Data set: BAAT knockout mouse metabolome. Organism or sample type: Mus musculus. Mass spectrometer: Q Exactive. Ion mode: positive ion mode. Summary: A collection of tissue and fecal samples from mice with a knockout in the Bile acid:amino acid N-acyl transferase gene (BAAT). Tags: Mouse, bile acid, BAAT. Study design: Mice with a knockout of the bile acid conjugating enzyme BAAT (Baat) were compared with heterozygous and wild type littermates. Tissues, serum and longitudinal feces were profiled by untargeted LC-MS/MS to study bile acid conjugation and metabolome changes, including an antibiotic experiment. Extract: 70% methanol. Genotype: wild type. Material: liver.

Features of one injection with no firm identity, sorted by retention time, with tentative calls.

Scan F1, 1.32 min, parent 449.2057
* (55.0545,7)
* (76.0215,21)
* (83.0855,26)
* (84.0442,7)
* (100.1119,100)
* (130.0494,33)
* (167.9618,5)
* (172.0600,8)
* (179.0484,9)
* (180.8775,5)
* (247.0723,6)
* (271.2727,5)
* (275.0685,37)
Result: Fragments with one fitting formula: 130.0494 C5H8NO3+, 100.1119 C6H14N+, 84.0442 C4H6NO+, 83.0855 C6H11+, 55.0545 C4H7+. Tentative formulas, best first: C18H33N4O7S+, score 0.28.

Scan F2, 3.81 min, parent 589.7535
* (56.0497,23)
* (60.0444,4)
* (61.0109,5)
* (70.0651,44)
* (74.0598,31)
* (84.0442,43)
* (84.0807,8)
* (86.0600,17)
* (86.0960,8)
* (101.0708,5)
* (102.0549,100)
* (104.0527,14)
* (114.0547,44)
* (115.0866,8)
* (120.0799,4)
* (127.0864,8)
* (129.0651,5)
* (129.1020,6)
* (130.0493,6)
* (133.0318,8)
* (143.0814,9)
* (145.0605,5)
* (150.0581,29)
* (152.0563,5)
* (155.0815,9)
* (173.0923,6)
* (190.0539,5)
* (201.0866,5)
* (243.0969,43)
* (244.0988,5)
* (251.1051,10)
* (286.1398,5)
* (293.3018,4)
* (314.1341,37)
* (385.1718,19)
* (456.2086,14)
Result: Fragments with one fitting formula: 173.0923 C7H13N2O3+, 155.0815 C7H11N2O2+, 143.0814 C6H11N2O2+, 130.0493 C5H8NO3+, 129.1020 C6H13N2O+, 127.0864 C6H11N2O+, 115.0866 C5H11N2O+, 114.0547 C5H8NO2+, 102.0549 C4H8NO2+, 101.0708 C4H9N2O+, 86.0960 C5H12N+, 86.0600 C4H8NO+, 84.0807 C5H10N+, 84.0442 C4H6NO+, 74.0598 C3H8NO+, 70.0651 C4H8N+, 56.0497 C3H6N+.

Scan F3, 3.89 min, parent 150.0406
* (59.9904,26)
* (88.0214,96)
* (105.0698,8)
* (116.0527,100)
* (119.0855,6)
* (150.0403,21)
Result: [M+H]+ of C5H11NS2, probably Diethyldithiocarbamic acid, CCN(CC)C(=S)S. Estimated probability 0.78.
Assigned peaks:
- 59.9904: CH2NS+
- 88.0214: C3H6NS+
- 116.0527: C5H10NS+
- 150.0403: C5H12NS2+ (precursor)
Candidates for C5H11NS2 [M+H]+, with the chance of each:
- 78% Diethyldithiocarbamic acid, CCN(CC)C(=S)S
- 22% other

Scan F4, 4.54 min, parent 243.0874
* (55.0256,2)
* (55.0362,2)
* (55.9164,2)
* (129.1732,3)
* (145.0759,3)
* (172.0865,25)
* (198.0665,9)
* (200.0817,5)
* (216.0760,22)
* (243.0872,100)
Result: [M+H]+ of C12H10N4O2; best candidate, uncertain: lumichrome, Cc1cc2nc3[nH]c(=O)[nH]c(=O)c3nc2cc1C. Likely class: Pteridines and derivatives. Estimated probability 0.70.
Assigned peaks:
- 145.0759: C9H9N2+
- 172.0865: C10H10N3+
- 198.0665: C11H8N3O+
- 200.0817: C11H10N3O+
- 216.0760: C11H10N3O2+
- 243.0872: C12H11N4O2+ (precursor)
Candidates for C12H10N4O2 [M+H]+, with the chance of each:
- 70% lumichrome, Cc1cc2nc3[nH]c(=O)[nH]c(=O)c3nc2cc1C
- 30% other

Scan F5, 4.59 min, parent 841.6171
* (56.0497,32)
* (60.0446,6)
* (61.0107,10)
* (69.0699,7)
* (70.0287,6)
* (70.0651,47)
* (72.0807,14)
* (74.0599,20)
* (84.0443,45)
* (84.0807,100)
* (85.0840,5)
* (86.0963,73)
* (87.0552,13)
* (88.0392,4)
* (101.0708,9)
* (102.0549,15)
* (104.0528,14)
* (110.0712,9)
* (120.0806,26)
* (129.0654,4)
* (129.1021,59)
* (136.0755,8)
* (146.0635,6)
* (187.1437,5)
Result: Fragments with one fitting formula: 136.0755 C8H10NO+, 129.1021 C6H13N2O+, 120.0806 C8H10N+, 110.0712 C5H8N3+, 102.0549 C4H8NO2+, 101.0708 C4H9N2O+, 87.0552 C3H7N2O+, 86.0963 C5H12N+, 84.0807 C5H10N+, 84.0443 C4H6NO+, 74.0599 C3H8NO+, 72.0807 C4H10N+, 70.0651 C4H8N+, 70.0287 C3H4NO+, 69.0699 C5H9+, 60.0446 C2H6NO+, 56.0497 C3H6N+.

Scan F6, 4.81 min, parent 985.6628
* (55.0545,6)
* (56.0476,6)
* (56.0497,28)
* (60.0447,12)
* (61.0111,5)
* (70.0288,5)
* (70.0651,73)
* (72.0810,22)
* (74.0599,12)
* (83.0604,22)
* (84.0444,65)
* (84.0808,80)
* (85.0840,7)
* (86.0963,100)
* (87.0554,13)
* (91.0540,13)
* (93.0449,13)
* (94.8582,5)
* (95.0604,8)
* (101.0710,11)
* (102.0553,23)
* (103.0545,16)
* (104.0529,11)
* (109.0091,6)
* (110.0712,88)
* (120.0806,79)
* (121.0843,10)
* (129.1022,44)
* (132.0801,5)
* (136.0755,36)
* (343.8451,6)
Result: Fragments with one fitting formula: 136.0755 C8H10NO+, 132.0801 C9H10N+, 129.1022 C6H13N2O+, 120.0806 C8H10N+, 110.0712 C5H8N3+, 103.0545 C8H7+, 102.0553 C4H8NO2+, 101.0710 C4H9N2O+, 95.0604 C5H7N2+, 93.0449 C5H5N2+, 91.0540 C7H7+, 87.0554 C3H7N2O+, 86.0963 C5H12N+, 84.0808 C5H10N+, 84.0444 C4H6NO+, 83.0604 C4H7N2+, 74.0599 C3H8NO+, 72.0810 C4H10N+, 70.0651 C4H8N+, 60.0447 C2H6NO+, 56.0497 C3H6N+, 55.0545 C4H7+.

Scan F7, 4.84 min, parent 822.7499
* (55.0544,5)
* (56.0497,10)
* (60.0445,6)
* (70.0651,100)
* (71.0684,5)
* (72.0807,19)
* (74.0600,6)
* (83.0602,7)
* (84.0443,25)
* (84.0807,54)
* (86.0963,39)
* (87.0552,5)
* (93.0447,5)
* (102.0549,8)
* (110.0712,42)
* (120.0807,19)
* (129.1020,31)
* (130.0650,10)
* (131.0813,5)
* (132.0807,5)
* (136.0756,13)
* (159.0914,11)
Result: Fragments with one fitting formula: 159.0914 C10H11N2+, 136.0756 C8H10NO+, 131.0813 C5H11N2O2+, 130.0650 C9H8N+, 129.1020 C6H13N2O+, 120.0807 C8H10N+, 110.0712 C5H8N3+, 102.0549 C4H8NO2+, 86.0963 C5H12N+, 84.0807 C5H10N+, 84.0443 C4H6NO+, 83.0602 C4H7N2+, 74.0600 C3H8NO+, 72.0807 C4H10N+, 70.0651 C4H8N+, 60.0445 C2H6NO+, 56.0497 C3H6N+, 55.0544 C4H7+.

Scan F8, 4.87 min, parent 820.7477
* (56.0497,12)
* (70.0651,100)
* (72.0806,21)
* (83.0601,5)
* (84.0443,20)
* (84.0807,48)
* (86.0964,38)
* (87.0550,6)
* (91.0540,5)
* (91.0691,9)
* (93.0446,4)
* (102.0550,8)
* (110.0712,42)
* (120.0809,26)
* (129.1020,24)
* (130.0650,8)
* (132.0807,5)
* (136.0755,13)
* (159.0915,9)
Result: Fragments with one fitting formula: 159.0915 C10H11N2+, 136.0755 C8H10NO+, 130.0650 C9H8N+, 129.1020 C6H13N2O+, 120.0809 C8H10N+, 110.0712 C5H8N3+, 102.0550 C4H8NO2+, 91.0540 C7H7+, 87.0550 C3H7N2O+, 86.0964 C5H12N+, 84.0807 C5H10N+, 84.0443 C4H6NO+, 72.0806 C4H10N+, 70.0651 C4H8N+, 56.0497 C3H6N+.

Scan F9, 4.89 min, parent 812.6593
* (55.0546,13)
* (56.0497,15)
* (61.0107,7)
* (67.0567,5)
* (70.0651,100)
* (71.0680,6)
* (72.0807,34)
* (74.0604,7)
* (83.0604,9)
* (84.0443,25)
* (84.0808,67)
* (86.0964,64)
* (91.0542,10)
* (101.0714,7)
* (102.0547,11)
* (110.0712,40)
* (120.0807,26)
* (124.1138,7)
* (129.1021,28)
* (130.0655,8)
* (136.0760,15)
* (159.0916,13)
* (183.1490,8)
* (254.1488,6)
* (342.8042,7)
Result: Fragments with one fitting formula: 159.0916 C10H11N2+, 136.0760 C8H10NO+, 130.0655 C9H8N+, 129.1021 C6H13N2O+, 120.0807 C8H10N+, 110.0712 C5H8N3+, 102.0547 C4H8NO2+, 101.0714 C4H9N2O+, 91.0542 C7H7+, 86.0964 C5H12N+, 84.0808 C5H10N+, 84.0443 C4H6NO+, 83.0604 C4H7N2+, 74.0604 C3H8NO+, 72.0807 C4H10N+, 70.0651 C4H8N+, 56.0497 C3H6N+, 55.0546 C4H7+.

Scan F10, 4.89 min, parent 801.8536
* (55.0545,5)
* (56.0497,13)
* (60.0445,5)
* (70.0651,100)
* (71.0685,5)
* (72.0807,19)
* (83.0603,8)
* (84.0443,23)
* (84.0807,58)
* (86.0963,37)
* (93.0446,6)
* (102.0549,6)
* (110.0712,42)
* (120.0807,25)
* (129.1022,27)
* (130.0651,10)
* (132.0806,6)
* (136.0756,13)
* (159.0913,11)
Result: Fragments with one fitting formula: 159.0913 C10H11N2+, 136.0756 C8H10NO+, 132.0806 C9H10N+, 130.0651 C9H8N+, 129.1022 C6H13N2O+, 120.0807 C8H10N+, 110.0712 C5H8N3+, 102.0549 C4H8NO2+, 93.0446 C5H5N2+, 86.0963 C5H12N+, 84.0807 C5H10N+, 84.0443 C4H6NO+, 83.0603 C4H7N2+, 72.0807 C4H10N+, 70.0651 C4H8N+, 60.0445 C2H6NO+, 56.0497 C3H6N+, 55.0545 C4H7+.

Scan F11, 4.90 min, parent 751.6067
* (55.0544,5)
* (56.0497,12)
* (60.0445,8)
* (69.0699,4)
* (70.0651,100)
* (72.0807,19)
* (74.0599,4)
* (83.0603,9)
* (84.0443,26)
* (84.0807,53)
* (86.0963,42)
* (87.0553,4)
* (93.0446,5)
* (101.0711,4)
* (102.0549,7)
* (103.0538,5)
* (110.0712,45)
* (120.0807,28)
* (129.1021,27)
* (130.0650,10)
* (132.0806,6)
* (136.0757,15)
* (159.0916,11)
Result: Fragments with one fitting formula: 159.0916 C10H11N2+, 136.0757 C8H10NO+, 132.0806 C9H10N+, 130.0650 C9H8N+, 129.1021 C6H13N2O+, 120.0807 C8H10N+, 110.0712 C5H8N3+, 102.0549 C4H8NO2+, 93.0446 C5H5N2+, 86.0963 C5H12N+, 84.0807 C5H10N+, 84.0443 C4H6NO+, 83.0603 C4H7N2+, 72.0807 C4H10N+, 70.0651 C4H8N+, 60.0445 C2H6NO+, 56.0497 C3H6N+, 55.0544 C4H7+.

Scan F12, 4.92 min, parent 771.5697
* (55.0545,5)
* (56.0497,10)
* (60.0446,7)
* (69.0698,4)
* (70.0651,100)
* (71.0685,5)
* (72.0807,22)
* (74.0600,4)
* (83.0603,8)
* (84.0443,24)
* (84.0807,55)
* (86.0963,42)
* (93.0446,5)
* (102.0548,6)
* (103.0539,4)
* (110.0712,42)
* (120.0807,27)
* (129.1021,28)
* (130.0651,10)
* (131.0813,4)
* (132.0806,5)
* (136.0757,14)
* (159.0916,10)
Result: Fragments with one fitting formula: 159.0916 C10H11N2+, 136.0757 C8H10NO+, 132.0806 C9H10N+, 130.0651 C9H8N+, 129.1021 C6H13N2O+, 120.0807 C8H10N+, 110.0712 C5H8N3+, 102.0548 C4H8NO2+, 93.0446 C5H5N2+, 86.0963 C5H12N+, 84.0807 C5H10N+, 84.0443 C4H6NO+, 83.0603 C4H7N2+, 72.0807 C4H10N+, 70.0651 C4H8N+, 60.0446 C2H6NO+, 56.0497 C3H6N+, 55.0545 C4H7+.

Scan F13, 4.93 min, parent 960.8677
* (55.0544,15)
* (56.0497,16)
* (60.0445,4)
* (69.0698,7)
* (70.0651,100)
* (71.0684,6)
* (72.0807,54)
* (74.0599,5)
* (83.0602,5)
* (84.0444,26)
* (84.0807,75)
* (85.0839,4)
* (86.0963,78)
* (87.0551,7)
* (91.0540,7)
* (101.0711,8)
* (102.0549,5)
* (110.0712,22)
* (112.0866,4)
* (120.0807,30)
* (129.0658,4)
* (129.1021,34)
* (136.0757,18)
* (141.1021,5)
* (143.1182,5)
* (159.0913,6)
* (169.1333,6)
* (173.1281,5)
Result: Fragments with one fitting formula: 169.1333 C9H17N2O+, 159.0913 C10H11N2+, 143.1182 C7H15N2O+, 141.1021 C7H13N2O+, 136.0757 C8H10NO+, 129.1021 C6H13N2O+, 120.0807 C8H10N+, 110.0712 C5H8N3+, 101.0711 C4H9N2O+, 91.0540 C7H7+, 87.0551 C3H7N2O+, 86.0963 C5H12N+, 84.0807 C5H10N+, 84.0444 C4H6NO+, 83.0602 C4H7N2+, 74.0599 C3H8NO+, 72.0807 C4H10N+, 70.0651 C4H8N+, 69.0698 C5H9+, 56.0497 C3H6N+, 55.0544 C4H7+.

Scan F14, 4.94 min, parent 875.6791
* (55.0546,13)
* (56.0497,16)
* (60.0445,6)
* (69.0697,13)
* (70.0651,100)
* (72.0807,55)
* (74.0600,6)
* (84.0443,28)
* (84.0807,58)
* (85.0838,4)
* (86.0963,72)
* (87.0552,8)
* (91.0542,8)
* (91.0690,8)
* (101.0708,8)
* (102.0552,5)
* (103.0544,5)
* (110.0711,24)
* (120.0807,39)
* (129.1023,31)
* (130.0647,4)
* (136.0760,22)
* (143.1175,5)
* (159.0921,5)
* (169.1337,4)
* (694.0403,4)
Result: Fragments with one fitting formula: 159.0921 C10H11N2+, 136.0760 C8H10NO+, 129.1023 C6H13N2O+, 120.0807 C8H10N+, 110.0711 C5H8N3+, 101.0708 C4H9N2O+, 91.0542 C7H7+, 87.0552 C3H7N2O+, 86.0963 C5H12N+, 84.0807 C5H10N+, 84.0443 C4H6NO+, 74.0600 C3H8NO+, 72.0807 C4H10N+, 70.0651 C4H8N+, 69.0697 C5H9+, 60.0445 C2H6NO+, 56.0497 C3H6N+, 55.0546 C4H7+.

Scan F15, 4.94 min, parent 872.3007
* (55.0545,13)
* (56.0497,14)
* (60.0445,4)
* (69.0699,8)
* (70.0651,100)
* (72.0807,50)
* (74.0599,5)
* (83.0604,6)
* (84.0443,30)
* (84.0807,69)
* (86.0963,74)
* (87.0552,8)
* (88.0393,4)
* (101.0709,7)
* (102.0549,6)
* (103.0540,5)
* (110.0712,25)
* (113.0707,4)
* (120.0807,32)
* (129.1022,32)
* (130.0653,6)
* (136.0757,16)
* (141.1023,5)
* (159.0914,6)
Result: Fragments with one fitting formula: 159.0914 C10H11N2+, 136.0757 C8H10NO+, 130.0653 C9H8N+, 129.1022 C6H13N2O+, 120.0807 C8H10N+, 110.0712 C5H8N3+, 102.0549 C4H8NO2+, 101.0709 C4H9N2O+, 87.0552 C3H7N2O+, 86.0963 C5H12N+, 84.0807 C5H10N+, 84.0443 C4H6NO+, 83.0604 C4H7N2+, 72.0807 C4H10N+, 70.0651 C4H8N+, 69.0699 C5H9+, 56.0497 C3H6N+, 55.0545 C4H7+.
